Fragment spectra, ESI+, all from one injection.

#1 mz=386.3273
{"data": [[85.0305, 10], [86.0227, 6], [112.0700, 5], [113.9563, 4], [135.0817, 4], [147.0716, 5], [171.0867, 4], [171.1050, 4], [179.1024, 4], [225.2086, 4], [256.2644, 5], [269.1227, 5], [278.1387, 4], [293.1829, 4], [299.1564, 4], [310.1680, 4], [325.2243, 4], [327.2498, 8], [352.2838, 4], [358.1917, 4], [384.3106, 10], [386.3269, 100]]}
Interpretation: Tentative composition C22H44NO4+. A better scan would help confirm this. Retention 5.8 min.

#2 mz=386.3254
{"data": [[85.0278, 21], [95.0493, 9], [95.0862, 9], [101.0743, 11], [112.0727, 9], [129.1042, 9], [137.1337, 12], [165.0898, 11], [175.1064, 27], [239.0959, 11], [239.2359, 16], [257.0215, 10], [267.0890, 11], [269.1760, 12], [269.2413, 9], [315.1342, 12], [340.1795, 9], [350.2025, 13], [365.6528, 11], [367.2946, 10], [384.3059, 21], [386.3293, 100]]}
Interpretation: Tentative composition C22H44NO4+. A better scan would help confirm this. Retention 5.8 min.

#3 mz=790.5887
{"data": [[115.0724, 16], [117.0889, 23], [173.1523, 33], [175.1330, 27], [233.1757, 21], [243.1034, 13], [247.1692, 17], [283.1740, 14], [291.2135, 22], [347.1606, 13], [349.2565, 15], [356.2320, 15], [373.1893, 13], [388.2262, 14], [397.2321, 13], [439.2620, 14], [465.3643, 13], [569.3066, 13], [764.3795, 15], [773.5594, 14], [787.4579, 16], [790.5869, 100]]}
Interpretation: Precursor loses NH3 to 773.5594. Tentative composition C39H84NO14+. This ion alone may not settle the call. Retention 5.8 min.

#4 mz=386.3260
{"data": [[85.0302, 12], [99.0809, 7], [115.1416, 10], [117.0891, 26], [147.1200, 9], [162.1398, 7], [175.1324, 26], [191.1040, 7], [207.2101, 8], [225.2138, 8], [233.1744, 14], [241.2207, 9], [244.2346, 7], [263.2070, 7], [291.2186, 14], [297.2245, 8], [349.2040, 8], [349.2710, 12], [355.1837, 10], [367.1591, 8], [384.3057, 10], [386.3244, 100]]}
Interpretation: Tentative composition C22H44NO4+. A better scan would help confirm this. Retention 5.8 min.

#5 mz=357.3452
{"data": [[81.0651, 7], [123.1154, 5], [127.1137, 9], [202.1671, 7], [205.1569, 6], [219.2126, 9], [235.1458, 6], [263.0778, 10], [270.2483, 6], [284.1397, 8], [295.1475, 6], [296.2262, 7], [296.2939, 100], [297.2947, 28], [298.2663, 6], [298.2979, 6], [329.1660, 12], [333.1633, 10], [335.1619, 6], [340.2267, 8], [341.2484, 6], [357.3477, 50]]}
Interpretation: The ion is C21H45N2O2+. A better scan would help confirm this. Retention 5.9 min.
Structure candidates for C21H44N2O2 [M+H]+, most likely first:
  10% 3-(hexadecanoylamino)-N,N-dimethylpropan-1-amine oxide, CCCCCCCCCCCCCCCC(=O)NCCC[N+](C)(C)[O-]
  6% N-[3-(2-hydroxyethylamino)propyl]hexadecanamide, CCCCCCCCCCCCCCCC(=O)NCCCNCCO
  6% N-[2-(2-hydroxyethylamino)ethyl]heptadecanamide, CCCCCCCCCCCCCCCCC(=O)NCCNCCO
  78% not listed

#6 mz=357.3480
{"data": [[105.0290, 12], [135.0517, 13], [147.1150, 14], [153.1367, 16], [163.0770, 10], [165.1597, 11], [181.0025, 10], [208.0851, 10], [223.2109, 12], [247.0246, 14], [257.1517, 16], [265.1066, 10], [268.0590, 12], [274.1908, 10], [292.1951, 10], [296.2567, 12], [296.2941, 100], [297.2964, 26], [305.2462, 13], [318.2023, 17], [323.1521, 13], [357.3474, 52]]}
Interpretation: The ion is C21H45N2O2+. A better scan would help confirm this. Retention 5.9 min.

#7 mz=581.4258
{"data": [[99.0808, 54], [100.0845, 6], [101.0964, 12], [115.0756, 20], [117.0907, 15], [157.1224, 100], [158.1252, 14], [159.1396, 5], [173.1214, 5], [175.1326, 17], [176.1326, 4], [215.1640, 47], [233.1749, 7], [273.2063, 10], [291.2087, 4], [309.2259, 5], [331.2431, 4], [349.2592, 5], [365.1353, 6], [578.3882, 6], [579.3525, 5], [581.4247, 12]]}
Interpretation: C30H61O10+; most likely C30H60O10 as [M+H]+. No structure assigned. Retention 5.9 min.
Structure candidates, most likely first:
  13% C=CCOCC(C)OCC(C)OCC(C)OCC(C)OCC(C)OCC(C)OCC(C)OCC(C)OCC(C)O as [M+H]+ (in silico)
  4% C=CCOC(C)COC(C)COC(C)COC(C)COC(C)COC(C)COC(C)COC(C)COC(C)CO as [M+H]+ (in silico)
  3% PPG (10), CC(O)COC(C)COC(C)COC(C)COC(C)COC(C)COC(C)COC(C)COC(C)COC(C)CO as [M+H-H2O]+
  80% not listed

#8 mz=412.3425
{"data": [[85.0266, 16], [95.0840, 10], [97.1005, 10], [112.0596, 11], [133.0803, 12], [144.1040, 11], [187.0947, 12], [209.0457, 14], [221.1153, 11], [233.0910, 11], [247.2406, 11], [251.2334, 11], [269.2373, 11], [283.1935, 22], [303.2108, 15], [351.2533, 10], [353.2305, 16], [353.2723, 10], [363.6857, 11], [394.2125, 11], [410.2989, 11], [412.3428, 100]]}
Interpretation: Precursor loses C3H9N to 353.2723. Tentative composition C24H46NO4+. A better scan would help confirm this. Retention 6.0 min.

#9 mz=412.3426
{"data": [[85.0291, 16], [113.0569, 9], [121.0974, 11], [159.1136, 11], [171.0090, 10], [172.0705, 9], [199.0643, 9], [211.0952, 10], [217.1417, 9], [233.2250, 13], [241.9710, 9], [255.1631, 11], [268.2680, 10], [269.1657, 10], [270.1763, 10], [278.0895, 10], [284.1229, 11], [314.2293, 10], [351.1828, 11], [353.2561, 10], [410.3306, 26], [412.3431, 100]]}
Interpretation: Tentative composition C24H46NO4+. A better scan would help confirm this. Retention 6.0 min.

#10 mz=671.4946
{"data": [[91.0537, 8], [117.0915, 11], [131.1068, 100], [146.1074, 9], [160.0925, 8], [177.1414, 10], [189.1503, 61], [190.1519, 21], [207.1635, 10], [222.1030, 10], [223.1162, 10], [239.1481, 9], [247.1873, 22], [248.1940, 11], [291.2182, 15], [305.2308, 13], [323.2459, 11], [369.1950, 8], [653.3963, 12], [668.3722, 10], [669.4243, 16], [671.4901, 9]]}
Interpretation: Main product ions: 305.2308 C16H33O5+, 291.2182 C15H31O5+, 189.1503 C10H21O3+, 131.1068 C7H15O2+. Tentative composition C34H71O12+. Retention 6.0 min.
Structure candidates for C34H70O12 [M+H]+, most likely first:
  15% CCCCOCC(O)COC(C)COC(C)COC(C)COC(C)COC(C)COC(C)COC(C)COC(C)COC(C)CO
  4% CCC(COCC(CC)(COCC(C)OCC(C)OCC(C)O)COCC(C)OCC(C)OCC(C)O)OCC(C)OCC(C)O
  81% not listed

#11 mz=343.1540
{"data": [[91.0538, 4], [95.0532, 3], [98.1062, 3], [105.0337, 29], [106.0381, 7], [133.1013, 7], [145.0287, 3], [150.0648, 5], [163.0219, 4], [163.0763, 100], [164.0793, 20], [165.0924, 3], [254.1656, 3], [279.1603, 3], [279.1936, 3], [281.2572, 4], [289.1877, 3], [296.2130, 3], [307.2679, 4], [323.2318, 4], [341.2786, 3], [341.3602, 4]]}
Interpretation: Tentatively Di(propylene glycol) dibenzoate, CC(COCC(C)OC(=O)c1ccccc1)OC(=O)c1ccccc1 or a related isomer (C20H22O5, [M+H]+). A better scan would help confirm this. Retention 6.0 min.
Structure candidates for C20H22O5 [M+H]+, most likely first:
  29% Di(propylene glycol) dibenzoate, CC(COCC(C)OC(=O)c1ccccc1)OC(=O)c1ccccc1
  17% 2-(2-benzoyloxypropoxy)propyl benzoate, CC(COC(=O)c1ccccc1)OCC(C)OC(=O)c1ccccc1
  7% 3-(3-benzoyloxypropoxy)propyl benzoate, O=C(OCCCOCCCOC(=O)c1ccccc1)c1ccccc1
  5% 3-(2-benzoyloxypropoxy)propyl benzoate, CC(COCCCOC(=O)c1ccccc1)OC(=O)c1ccccc1
  42% not listed

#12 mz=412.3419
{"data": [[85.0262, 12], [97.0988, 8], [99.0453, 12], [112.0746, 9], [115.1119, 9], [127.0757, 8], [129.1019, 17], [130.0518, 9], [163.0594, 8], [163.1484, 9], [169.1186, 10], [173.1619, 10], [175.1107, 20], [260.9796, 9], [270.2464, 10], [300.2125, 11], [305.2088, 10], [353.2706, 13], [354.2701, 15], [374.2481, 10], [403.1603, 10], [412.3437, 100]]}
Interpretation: Precursor loses C3H9N to 353.2706. Tentative composition C24H46NO4+. A better scan would help confirm this. Retention 6.0 min.

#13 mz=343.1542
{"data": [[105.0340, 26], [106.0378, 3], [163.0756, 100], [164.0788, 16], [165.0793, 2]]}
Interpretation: [M+H]+ of C20H22O5; best candidate, uncertain: Di(propylene glycol) dibenzoate, CC(COCC(C)OC(=O)c1ccccc1)OC(=O)c1ccccc1. Likely class: Benzene and substituted derivatives. Retention 6.1 min.
Structure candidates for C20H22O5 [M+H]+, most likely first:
  61% Di(propylene glycol) dibenzoate, CC(COCC(C)OC(=O)c1ccccc1)OC(=O)c1ccccc1
  11% 2-(2-benzoyloxypropoxy)propyl benzoate, CC(COC(=O)c1ccccc1)OCC(C)OC(=O)c1ccccc1
  10% 3-(3-benzoyloxypropoxy)propyl benzoate, O=C(OCCCOCCCOC(=O)c1ccccc1)c1ccccc1
  9% 2-(1-benzoyloxypropan-2-yloxy)propyl benzoate, CC(COC(=O)c1ccccc1)OC(C)COC(=O)c1ccccc1
  9% not listed

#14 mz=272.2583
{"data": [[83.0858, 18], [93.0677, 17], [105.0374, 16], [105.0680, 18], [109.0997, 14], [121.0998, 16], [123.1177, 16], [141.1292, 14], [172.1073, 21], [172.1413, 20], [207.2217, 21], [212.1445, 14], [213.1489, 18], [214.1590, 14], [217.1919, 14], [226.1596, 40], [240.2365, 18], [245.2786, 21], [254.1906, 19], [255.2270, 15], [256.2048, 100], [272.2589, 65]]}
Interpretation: Tentative composition C16H34NO2+. Much of the strong signal is not assigned to this ion. Retention 6.1 min.

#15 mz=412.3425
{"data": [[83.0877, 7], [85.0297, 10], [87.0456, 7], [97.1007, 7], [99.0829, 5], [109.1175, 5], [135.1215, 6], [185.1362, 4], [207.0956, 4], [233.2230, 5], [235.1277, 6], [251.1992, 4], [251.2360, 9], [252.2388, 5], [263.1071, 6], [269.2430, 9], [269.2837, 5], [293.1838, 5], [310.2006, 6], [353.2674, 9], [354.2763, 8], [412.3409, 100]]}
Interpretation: Precursor loses C3H9N to 353.2674. Tentative composition C24H46NO4+. Retention 6.1 min.

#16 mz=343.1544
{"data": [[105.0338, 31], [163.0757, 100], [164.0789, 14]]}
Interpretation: [M+H]+ of C20H22O5; best candidate, uncertain: Di(propylene glycol) dibenzoate, CC(COCC(C)OC(=O)c1ccccc1)OC(=O)c1ccccc1. Likely class: Benzene and substituted derivatives. Retention 6.1 min.
Structure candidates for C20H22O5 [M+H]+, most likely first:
  61% Di(propylene glycol) dibenzoate, CC(COCC(C)OC(=O)c1ccccc1)OC(=O)c1ccccc1
  11% 2-(2-benzoyloxypropoxy)propyl benzoate, CC(COC(=O)c1ccccc1)OCC(C)OC(=O)c1ccccc1
  10% 3-(3-benzoyloxypropoxy)propyl benzoate, O=C(OCCCOCCCOC(=O)c1ccccc1)c1ccccc1
  9% 2-(1-benzoyloxypropan-2-yloxy)propyl benzoate, CC(COC(=O)c1ccccc1)OC(C)COC(=O)c1ccccc1
  9% not listed

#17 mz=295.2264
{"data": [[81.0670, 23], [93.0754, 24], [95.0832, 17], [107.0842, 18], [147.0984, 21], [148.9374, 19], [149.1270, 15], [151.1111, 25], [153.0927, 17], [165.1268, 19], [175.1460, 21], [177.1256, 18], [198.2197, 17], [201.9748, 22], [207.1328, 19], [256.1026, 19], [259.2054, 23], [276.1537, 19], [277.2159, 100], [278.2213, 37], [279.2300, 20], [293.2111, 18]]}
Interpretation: Precursor loses H2O to 277.2159, 2 H2O to 259.2054. The ion is C18H31O3+. Retention 6.1 min.

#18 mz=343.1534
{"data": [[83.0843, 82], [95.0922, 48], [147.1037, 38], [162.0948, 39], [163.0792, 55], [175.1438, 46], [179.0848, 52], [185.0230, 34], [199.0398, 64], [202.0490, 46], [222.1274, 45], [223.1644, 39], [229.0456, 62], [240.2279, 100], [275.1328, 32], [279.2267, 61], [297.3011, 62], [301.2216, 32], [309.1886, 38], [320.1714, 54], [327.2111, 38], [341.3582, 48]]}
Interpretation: The ion is C20H23O5+. A better scan would help confirm this. Much of the strong signal is not assigned to this ion. Retention 6.2 min.

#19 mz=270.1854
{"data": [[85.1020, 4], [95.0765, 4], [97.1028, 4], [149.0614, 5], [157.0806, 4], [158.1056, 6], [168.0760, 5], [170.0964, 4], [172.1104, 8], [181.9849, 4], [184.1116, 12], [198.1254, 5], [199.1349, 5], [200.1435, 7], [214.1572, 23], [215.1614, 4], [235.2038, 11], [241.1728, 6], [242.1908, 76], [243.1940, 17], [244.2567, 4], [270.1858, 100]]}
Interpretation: Precursor loses CO to 242.1908. Tentative composition C18H24NO+. A better scan would help confirm this. Retention 6.3 min.

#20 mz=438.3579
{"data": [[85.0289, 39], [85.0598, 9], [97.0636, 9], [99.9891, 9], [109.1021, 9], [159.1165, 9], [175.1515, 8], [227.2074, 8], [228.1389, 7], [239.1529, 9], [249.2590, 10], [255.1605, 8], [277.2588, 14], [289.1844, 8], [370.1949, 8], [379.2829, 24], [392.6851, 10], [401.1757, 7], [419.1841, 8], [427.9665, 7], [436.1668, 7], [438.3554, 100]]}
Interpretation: Precursor loses C3H9N to 379.2829. Tentative composition C26H48NO4+. Retention 6.3 min.

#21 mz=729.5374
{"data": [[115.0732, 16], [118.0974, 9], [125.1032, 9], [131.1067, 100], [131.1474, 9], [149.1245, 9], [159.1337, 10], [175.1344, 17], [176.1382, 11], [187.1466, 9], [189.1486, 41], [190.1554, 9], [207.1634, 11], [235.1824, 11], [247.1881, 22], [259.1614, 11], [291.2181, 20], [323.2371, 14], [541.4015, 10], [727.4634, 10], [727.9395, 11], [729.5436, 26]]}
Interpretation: C37H77O13+; most likely C37H76O13 as [M+H]+. No structure assigned. Likely class: Organooxygen compounds. A better scan would help confirm this. Retention 6.3 min.
Structure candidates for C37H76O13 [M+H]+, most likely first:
  17% COC(C)COC(C)COC(C)COC(C)COC(C)COC(C)COC(C)COC(C)COC(C)COC(C)COC(C)COC(C)CO
  5% COC(C)COC(C)COC(C)COC(C)COC(C)COC(C)COC(C)COC(C)COC(C)COC(C)COC(C)COOC(C)C
  3% COCC(C)OCC(C)OCC(C)OCC(C)OCC(C)OCC(C)OCC(C)OCC(C)OCC(C)OCC(C)OCC(C)OCC(C)O (in silico)
  75% not listed

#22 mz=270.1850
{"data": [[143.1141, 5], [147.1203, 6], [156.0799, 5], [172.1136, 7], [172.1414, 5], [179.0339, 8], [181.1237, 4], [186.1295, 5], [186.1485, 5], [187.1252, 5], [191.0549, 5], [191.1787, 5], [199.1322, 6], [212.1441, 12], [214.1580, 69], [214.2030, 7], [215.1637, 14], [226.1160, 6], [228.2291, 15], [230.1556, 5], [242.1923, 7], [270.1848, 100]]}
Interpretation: Precursor loses CO to 242.1923. Fragments: 214.1580 C15H20N+, 212.1441 C15H18N+. Tentative composition C18H24NO+. Retention 6.4 min.

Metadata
Source: Homo sapiens
MS platform: maXis
Clinical group: healthy
Time: Week 8
Method: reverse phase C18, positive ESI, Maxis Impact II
Material: skin swab, armpit
Data set: Lululemon clothes study
